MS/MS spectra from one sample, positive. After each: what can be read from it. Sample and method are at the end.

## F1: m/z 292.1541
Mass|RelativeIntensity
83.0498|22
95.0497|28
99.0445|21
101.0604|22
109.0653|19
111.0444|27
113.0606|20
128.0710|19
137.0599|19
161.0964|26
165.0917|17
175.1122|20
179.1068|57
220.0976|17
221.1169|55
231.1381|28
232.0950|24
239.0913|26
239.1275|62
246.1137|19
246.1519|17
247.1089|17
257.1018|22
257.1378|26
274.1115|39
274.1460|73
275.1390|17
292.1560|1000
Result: Tentative composition C16H22NO4+. Confidence 0.84. Retention time: 2.8 min.
Peak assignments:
- 83.0498: C5H7O+
- 95.0497: C6H7O+ (loss of C10H15NO3)
- 99.0445: C5H7O2+ (loss of C11H15NO2)
- 101.0604: C5H9O2+ (loss of C11H13NO2)
- 109.0653: C7H9O+ (loss of C9H13NO3)
- 111.0444: C6H7O2+ (loss of C10H15NO2)
- 113.0606: C6H9O2+ (loss of C10H13NO2)
- 128.0710: C6H10NO2+ (loss of C10H12O2)
- 137.0599: C8H9O2+ (loss of C8H13NO2)
- 165.0917: C10H13O2+ (loss of C6H9NO2)
- 179.1068: C11H15O2+ (loss of C5H7NO2)
- 220.0976: C12H14NO3+ (loss of C4H8O)
- 221.1169: C13H17O3+ (loss of C3H5NO)
- 231.1381: C15H19O2+ (loss of CH3NO2)
- 239.1275: C13H19O4+ (loss of C3H3N)
- 292.1560: C16H22NO4+ precursor

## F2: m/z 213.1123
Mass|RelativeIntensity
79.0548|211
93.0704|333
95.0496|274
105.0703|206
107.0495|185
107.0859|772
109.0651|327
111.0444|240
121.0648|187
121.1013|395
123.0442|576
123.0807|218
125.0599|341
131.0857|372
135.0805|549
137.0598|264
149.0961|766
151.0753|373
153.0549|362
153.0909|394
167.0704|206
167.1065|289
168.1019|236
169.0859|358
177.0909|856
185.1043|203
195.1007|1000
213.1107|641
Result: Ion C11H17O4+, likely [M+H]+ of C11H16O4; structure open. Confidence 0.89. Retention time: 2.8 min.
Peak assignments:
- 79.0548: C6H7+ (loss of C5H10O4)
- 93.0704: C7H9+ (loss of C4H8O4)
- 95.0496: C6H7O+ (loss of C5H10O3)
- 105.0703: C8H9+ (loss of C3H8O4)
- 107.0495: C7H7O+ (loss of C4H10O3)
- 107.0859: C8H11+ (loss of C3H6O4)
- 109.0651: C7H9O+ (loss of C4H8O3)
- 111.0444: C6H7O2+ (loss of C5H10O2)
- 121.0648: C8H9O+ (loss of C3H8O3)
- 123.0442: C7H7O2+ (loss of C4H10O2)
- 125.0599: C7H9O2+ (loss of C4H8O2)
- 131.0857: C10H11+ (loss of CH6O4)
- 137.0598: C8H9O2+ (loss of C3H8O2)
- 151.0753: C9H11O2+ (loss of C2H6O2)
- 153.0549: C8H9O3+ (loss of C3H8O)
- 153.0909: C9H13O2+ (loss of C2H4O2)
- 167.0704: C9H11O3+ (loss of C2H6O)
- 167.1065: C10H15O2+ (loss of CH2O2)
- 169.0859: C9H13O3+ (loss of C2H4O)
- 177.0909: C11H13O2+ (loss of 2 H2O)
- 195.1007: C11H15O3+ (loss of H2O)
- 213.1107: C11H17O4+ precursor

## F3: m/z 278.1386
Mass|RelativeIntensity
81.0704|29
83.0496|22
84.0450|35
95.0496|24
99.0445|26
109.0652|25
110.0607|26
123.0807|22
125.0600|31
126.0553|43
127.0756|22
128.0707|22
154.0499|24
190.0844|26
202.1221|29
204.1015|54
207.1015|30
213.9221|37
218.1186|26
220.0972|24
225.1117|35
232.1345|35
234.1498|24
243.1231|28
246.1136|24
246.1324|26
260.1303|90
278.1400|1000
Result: Tentative composition C15H20NO4+. Confidence 0.81. Retention time: 2.8 min.
Peak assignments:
- 81.0704: C6H9+ (loss of C9H11NO4)
- 83.0496: C5H7O+ (loss of C10H13NO3)
- 84.0450: C4H6NO+ (loss of C11H14O3)
- 95.0496: C6H7O+ (loss of C9H13NO3)
- 99.0445: C5H7O2+ (loss of C10H13NO2)
- 109.0652: C7H9O+ (loss of C8H11NO3)
- 110.0607: C6H8NO+ (loss of C9H12O3)
- 125.0600: C7H9O2+ (loss of C8H11NO2)
- 126.0553: C6H8NO2+ (loss of C9H12O2)
- 127.0756: C7H11O2+ (loss of C8H9NO2)
- 128.0707: C6H10NO2+ (loss of C9H10O2)
- 154.0499: C7H8NO3+ (loss of C8H12O)
- 202.1221: C13H16NO+ (loss of C2H4O3)
- 204.1015: C12H14NO2+ (loss of C3H6O2)
- 207.1015: C12H15O3+ (loss of C3H5NO)
- 220.0972: C12H14NO3+ (loss of C3H6O)
- 225.1117: C12H17O4+ (loss of C3H3N)
- 234.1498: C14H20NO2+ (loss of CO2)
- 278.1400: C15H20NO4+ precursor

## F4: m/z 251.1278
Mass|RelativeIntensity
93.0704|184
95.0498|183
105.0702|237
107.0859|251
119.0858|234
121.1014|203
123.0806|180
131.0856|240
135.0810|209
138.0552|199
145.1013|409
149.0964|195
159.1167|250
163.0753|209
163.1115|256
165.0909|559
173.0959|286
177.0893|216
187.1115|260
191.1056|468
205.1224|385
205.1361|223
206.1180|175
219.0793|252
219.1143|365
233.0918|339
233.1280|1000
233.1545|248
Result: Tentative composition C14H19O4+. Confidence 0.87. Retention time: 2.8 min.
Peak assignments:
- 93.0704: C7H9+ (loss of C7H10O4)
- 95.0498: C6H7O+ (loss of C8H12O3)
- 105.0702: C8H9+ (loss of C6H10O4)
- 107.0859: C8H11+ (loss of C6H8O4)
- 119.0858: C9H11+ (loss of C5H8O4)
- 131.0856: C10H11+ (loss of C4H8O4)
- 163.0753: C10H11O2+ (loss of C4H8O2)
- 163.1115: C11H15O+ (loss of C3H4O3)
- 165.0909: C10H13O2+ (loss of C4H6O2)
- 205.1224: C13H17O2+ (loss of CH2O2)

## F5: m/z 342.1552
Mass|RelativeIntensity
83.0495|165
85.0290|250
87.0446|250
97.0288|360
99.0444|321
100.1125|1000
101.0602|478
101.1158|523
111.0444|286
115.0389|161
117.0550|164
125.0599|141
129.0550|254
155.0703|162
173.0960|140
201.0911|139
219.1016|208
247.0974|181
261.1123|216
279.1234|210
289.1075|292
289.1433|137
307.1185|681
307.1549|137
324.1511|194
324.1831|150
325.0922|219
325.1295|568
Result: Reads as metal adduct ion. Confidence 0.54. Retention time: 2.8 min.

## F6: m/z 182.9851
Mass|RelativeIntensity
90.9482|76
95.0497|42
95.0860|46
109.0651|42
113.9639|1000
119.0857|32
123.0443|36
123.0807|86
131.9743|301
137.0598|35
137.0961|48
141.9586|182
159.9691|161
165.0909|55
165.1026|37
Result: Probably not a sample metabolite as such: iron adduct ion, FeC5H7N2O2+. This scan alone may not settle the call. Confidence 0.92. Retention time: 2.8 min.

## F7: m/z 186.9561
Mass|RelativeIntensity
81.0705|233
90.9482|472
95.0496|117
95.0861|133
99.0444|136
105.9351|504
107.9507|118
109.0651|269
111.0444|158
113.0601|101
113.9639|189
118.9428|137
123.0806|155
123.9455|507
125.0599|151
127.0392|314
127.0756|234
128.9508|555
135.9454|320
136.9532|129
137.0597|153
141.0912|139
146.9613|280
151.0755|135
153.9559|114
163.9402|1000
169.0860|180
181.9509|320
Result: Reads as inorganic or metal-containing ion. Confidence 0.80. Retention time: 2.9 min.

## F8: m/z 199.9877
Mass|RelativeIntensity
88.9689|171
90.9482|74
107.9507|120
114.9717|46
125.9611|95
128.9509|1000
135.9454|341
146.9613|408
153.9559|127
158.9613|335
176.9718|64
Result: Reads as inorganic or metal-containing ion. Confidence 0.80. Retention time: 2.9 min.

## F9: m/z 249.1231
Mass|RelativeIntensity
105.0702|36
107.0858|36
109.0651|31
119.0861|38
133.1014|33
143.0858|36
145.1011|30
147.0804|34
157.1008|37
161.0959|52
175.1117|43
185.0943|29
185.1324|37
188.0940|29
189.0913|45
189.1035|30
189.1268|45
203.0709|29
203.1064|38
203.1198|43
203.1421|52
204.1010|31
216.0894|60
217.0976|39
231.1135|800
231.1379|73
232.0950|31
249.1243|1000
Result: Composition C13H17N2O3+; not identified further. This scan alone may not settle the call. Confidence 0.97. Retention time: 2.9 min.
Peak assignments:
- 105.0702: C8H9+ (loss of C5H8N2O3)
- 107.0858: C8H11+ (loss of C5H6N2O3)
- 119.0861: C9H11+ (loss of C4H6N2O3)
- 143.0858: C11H11+ (loss of C2H6N2O3)
- 147.0804: C10H11O+ (loss of C3H6N2O2)
- 189.0913: C12H13O2+ (loss of CH4N2O)
- 217.0976: C12H13N2O2+ (loss of CH4O)
- 231.1135: C13H15N2O2+ (loss of H2O)
- 249.1243: C13H17N2O3+ precursor

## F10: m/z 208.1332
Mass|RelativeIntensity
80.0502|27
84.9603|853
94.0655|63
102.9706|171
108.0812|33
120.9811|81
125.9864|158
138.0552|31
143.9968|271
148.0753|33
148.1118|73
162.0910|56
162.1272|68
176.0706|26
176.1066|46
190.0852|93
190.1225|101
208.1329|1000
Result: Composition C12H18NO2+; not identified further. This scan alone may not settle the call. Retention time: 2.9 min.

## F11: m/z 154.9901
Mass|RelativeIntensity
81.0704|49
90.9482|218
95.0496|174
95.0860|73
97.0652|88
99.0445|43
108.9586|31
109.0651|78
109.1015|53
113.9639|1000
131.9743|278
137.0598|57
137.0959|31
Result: Probably not a sample metabolite as such: iron adduct ion, FeC4H7N2O+. Confidence 0.92. Retention time: 2.9 min.

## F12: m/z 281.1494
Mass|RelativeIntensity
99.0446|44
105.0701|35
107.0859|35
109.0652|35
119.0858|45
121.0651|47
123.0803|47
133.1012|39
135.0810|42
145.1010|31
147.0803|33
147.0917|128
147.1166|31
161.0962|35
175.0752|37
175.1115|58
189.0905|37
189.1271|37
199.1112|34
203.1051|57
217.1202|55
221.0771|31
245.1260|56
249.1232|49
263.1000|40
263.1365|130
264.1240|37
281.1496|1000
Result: Composition C14H21N2O4+; not identified further. Confidence 0.93. Retention time: 2.9 min.
Peak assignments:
- 99.0446: C5H7O2+ (loss of C9H14N2O2)
- 105.0701: C8H9+ (loss of C6H12N2O4)
- 107.0859: C8H11+ (loss of C6H10N2O4)
- 109.0652: C7H9O+ (loss of C7H12N2O3)
- 119.0858: C9H11+ (loss of C5H10N2O4)
- 121.0651: C8H9O+ (loss of C6H12N2O3)
- 147.0803: C10H11O+ (loss of C4H10N2O3)
- 147.0917: C9H11N2+ (loss of C5H10O4)
- 147.1166: C11H15+ (loss of C3H6N2O4)
- 175.0752: C11H11O2+ (loss of C3H10N2O2)
- 189.0905: C12H13O2+ (loss of C2H8N2O2)
- 189.1271: C13H17O+ (loss of CH4N2O3)
- 249.1232: C13H17N2O3+ (loss of CH4O)
- 264.1240: C14H18NO4+ (loss of NH3)
- 281.1496: C14H21N2O4+ precursor

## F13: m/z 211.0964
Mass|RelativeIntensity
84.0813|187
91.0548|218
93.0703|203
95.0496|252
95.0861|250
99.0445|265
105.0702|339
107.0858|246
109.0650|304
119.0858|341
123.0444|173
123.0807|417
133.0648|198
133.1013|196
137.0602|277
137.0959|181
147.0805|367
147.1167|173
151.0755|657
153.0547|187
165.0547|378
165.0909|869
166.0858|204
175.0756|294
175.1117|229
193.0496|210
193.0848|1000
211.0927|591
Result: Precursor loses CH2O2 to 165.0909, C2H6O to 165.0547, C2H4O2 to 151.0755, CH2O2 + H2O to 147.0805. Small ions: 165.0909 C10H13O2+, 153.0547 C8H9O3+, 151.0755 C9H11O2+, 137.0959 C9H13O+, 137.0602 C8H9O2+, 123.0444 C7H7O2+, 119.0858 C9H11+, 109.0650 C7H9O+, 107.0858 C8H11+, 105.0702 C8H9+, 99.0445 C5H7O2+, 95.0496 C6H7O+, 93.0703 C7H9+. Retention time: 2.9 min.

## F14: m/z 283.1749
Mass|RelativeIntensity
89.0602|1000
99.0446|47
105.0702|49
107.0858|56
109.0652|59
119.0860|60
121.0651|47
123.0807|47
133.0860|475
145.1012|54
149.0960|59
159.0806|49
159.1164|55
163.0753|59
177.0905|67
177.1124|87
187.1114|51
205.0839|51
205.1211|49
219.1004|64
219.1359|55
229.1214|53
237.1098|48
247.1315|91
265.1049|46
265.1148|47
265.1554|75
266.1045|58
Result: Small ions: 119.0860 C9H11+, 109.0652 C7H9O+. Retention time: 2.9 min.

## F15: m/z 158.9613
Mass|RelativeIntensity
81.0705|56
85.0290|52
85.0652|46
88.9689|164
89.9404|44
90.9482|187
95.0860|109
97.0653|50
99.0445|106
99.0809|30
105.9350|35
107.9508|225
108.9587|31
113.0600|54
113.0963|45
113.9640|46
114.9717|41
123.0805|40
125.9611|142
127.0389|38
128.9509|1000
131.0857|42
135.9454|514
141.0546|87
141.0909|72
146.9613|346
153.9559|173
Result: Reads as inorganic or metal-containing ion. Confidence 0.80. Retention time: 2.9 min.

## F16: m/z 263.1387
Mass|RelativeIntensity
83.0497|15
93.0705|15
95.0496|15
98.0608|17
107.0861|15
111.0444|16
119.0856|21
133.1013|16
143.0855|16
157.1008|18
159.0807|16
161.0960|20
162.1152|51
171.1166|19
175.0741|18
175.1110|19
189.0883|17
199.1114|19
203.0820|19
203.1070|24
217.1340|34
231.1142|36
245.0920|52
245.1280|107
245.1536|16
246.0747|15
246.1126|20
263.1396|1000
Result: Ion C14H19N2O3+, likely [M+H]+ of C14H18N2O3; structure open. Confidence 0.80. Retention time: 2.9 min.
Peak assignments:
- 83.0497: C5H7O+ (loss of C9H12N2O2)
- 93.0705: C7H9+ (loss of C7H10N2O3)
- 95.0496: C6H7O+ (loss of C8H12N2O2)
- 98.0608: C5H8NO+ (loss of C9H11NO2)
- 107.0861: C8H11+ (loss of C6H8N2O3)
- 111.0444: C6H7O2+ (loss of C8H12N2O)
- 119.0856: C9H11+ (loss of C5H8N2O3)
- 143.0855: C11H11+ (loss of C3H8N2O3)
- 159.0807: C11H11O+ (loss of C3H8N2O2)
- 162.1152: C10H14N2+•
- 171.1166: C13H15+ (loss of CH4N2O3)
- 203.0820: C11H11N2O2+ (loss of C3H8O)
- 203.1070: C13H15O2+ (loss of CH4N2O)
- 217.1340: C13H17N2O+ (loss of CH2O2)
- 245.1280: C14H17N2O2+ (loss of H2O)
- 246.1126: C14H16NO3+ (loss of NH3)
- 263.1396: C14H19N2O3+ precursor

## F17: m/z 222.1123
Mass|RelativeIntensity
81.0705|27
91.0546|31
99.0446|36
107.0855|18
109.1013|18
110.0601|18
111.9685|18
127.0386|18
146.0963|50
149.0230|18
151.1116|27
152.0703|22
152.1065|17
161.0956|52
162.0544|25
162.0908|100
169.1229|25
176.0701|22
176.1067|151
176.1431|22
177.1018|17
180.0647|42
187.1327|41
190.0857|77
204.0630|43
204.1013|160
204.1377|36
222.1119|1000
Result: Ion C12H16NO3+, likely [M+H]+ of C12H15NO3; structure open. Confidence 0.83. Retention time: 3.0 min.
Peak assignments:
- 81.0705: C6H9+ (loss of C6H7NO3)
- 91.0546: C7H7+ (loss of C5H9NO3)
- 99.0446: C5H7O2+ (loss of C7H9NO)
- 107.0855: C8H11+ (loss of C4H5NO3)
- 109.1013: C8H13+ (loss of C4H3NO3)
- 110.0601: C6H8NO+ (loss of C6H8O2)
- 127.0386: C6H7O3+ (loss of C6H9N)
- 146.0963: C10H12N+ (loss of C2H4O3)
- 149.0230: C8H5O3+ (loss of C4H11N)
- 151.1116: C10H15O+ (loss of C2HNO2)
- 152.0703: C8H10NO2+ (loss of C4H6O)
- 152.1065: C9H14NO+ (loss of C3H2O2)
- 162.0544: C9H8NO2+ (loss of C3H8O)
- 162.0908: C10H12NO+ (loss of C2H4O2)
- 176.0701: C10H10NO2+ (loss of C2H6O)
- 176.1067: C11H14NO+ (loss of CH2O2)
- 180.0647: C9H10NO3+ (loss of C3H6)
- 190.0857: C11H12NO2+ (loss of CH4O)
- 204.1013: C12H14NO2+ (loss of H2O)
- 222.1119: C12H16NO3+ precursor

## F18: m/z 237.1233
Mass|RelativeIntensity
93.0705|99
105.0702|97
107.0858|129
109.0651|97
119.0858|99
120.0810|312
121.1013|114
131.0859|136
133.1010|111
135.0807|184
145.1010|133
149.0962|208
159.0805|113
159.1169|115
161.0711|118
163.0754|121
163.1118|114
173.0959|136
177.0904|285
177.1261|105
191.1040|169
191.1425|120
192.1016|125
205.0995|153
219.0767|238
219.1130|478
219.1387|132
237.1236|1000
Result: Composition C12H17N2O3+; not identified further. This scan alone may not settle the call. Confidence 0.95. Retention time: 3.0 min.
Peak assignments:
- 93.0705: C7H9+ (loss of C5H8N2O3)
- 105.0702: C8H9+ (loss of C4H8N2O3)
- 107.0858: C8H11+ (loss of C4H6N2O3)
- 109.0651: C7H9O+ (loss of C5H8N2O2)
- 119.0858: C9H11+ (loss of C3H6N2O3)
- 120.0810: C8H10N+ (loss of C4H7NO3)
- 131.0859: C10H11+ (loss of C2H6N2O3)
- 159.0805: C11H11O+ (loss of CH6N2O2)
- 161.0711: C9H9N2O+ (loss of C3H8O2)
- 163.0754: C10H11O2+ (loss of C2H6N2O)
- 163.1118: C11H15O+ (loss of CH2N2O2)
- 177.0904: C11H13O2+ (loss of CH4N2O)
- 192.1016: C11H14NO2+ (loss of CH3NO)
- 219.1130: C12H15N2O2+ (loss of H2O)
- 237.1236: C12H17N2O3+ precursor

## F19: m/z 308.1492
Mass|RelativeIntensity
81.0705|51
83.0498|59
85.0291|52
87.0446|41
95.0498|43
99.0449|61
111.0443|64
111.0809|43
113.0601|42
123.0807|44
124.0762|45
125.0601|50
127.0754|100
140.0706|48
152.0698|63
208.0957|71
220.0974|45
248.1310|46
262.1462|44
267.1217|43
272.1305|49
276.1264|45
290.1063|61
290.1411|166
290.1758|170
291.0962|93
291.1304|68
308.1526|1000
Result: Small ions: 140.0706 C7H10NO2+, 127.0754 C7H11O2+, 125.0601 C7H9O2+, 124.0762 C7H10NO+, 113.0601 C6H9O2+, 111.0809 C7H11O+, 111.0443 C6H7O2+. Retention time: 3.0 min.

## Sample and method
Source given for the study: environmental samples
MS platform: Q Exactive
Preparation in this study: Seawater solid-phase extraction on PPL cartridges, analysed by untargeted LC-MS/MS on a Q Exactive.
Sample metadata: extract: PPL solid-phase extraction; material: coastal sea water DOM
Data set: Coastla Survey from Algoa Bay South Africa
